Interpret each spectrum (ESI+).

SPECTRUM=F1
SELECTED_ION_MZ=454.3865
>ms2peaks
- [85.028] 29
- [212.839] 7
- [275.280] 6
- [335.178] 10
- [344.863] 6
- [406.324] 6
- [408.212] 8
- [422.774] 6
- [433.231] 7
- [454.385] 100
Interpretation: Composition C27H52NO4+; not identified further. A better scan would help confirm this. Observed at 9.8 min.

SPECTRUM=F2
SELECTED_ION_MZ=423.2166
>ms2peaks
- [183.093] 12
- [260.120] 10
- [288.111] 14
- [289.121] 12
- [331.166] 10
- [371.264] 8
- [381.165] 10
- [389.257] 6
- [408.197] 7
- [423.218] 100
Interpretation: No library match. Formula: undetermined. Observed at 9.4 min.

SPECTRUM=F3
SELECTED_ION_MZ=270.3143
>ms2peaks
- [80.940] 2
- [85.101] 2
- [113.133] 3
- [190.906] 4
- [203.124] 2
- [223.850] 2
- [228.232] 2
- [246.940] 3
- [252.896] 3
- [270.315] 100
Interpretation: Tentative composition C18H40N+. Observed at 9.4 min.

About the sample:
Organism: Mus musculus
MS platform: maXis
Health: autism spectrum disorder model
Project: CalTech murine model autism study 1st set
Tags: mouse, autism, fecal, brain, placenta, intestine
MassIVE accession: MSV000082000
